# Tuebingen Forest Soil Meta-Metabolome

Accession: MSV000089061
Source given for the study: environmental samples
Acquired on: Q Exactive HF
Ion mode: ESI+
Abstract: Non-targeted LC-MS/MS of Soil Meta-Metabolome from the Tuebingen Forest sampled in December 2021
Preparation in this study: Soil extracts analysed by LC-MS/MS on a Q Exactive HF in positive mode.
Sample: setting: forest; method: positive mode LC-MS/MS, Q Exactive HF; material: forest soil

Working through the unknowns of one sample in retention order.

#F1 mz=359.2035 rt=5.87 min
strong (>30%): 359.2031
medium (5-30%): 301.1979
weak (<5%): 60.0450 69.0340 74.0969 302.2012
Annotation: Tentative composition C16H32NaO7+.

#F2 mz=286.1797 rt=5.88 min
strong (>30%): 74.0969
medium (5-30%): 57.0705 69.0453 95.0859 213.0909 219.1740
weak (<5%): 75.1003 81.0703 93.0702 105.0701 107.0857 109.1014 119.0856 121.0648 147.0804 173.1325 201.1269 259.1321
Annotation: Tentative composition C18H24NO2+.
Peak formulas, by exact mass: 57.0705 = C4H9+; 74.0969 = C4H12N+; 81.0703 = C6H9+; 95.0859 = C7H11+ (loss of C11H13NO2); 105.0701 = C8H9+ (loss of C10H15NO2); 107.0857 = C8H11+ (loss of C10H13NO2); 109.1014 = C8H13+ (loss of C10H11NO2); 119.0856 = C9H11+ (loss of C9H13NO2); 121.0648 = C8H9O+ (loss of C10H15NO); 173.1325 = C13H17+ (loss of C5H7NO2); 201.1269 = C14H17O+ (loss of C4H7NO); 213.0909 = C14H13O2+ (loss of C4H11N); 219.1740 = C15H23O+ (loss of C3HNO)

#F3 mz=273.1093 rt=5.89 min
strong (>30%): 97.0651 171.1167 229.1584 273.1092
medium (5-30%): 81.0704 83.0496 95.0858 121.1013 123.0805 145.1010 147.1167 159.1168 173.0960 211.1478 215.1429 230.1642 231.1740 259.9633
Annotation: Tentative composition C14H18NaO4+. This ion alone may not settle the call.
Peak formulas, by exact mass: 81.0704 = C6H9+ (loss of C8H9NaO4); 83.0496 = C5H7O+ (loss of C9H11NaO3); 95.0858 = C7H11+ (loss of C7H7NaO4); 97.0651 = C6H9O+ (loss of C8H9NaO3); 123.0805 = C8H11O+ (loss of C6H7NaO3); 171.1167 = C13H15+ (loss of CH3NaO4); 173.0960 = C12H13O+ (loss of C2H5NaO3); 273.1092 = C14H18NaO4+ precursor
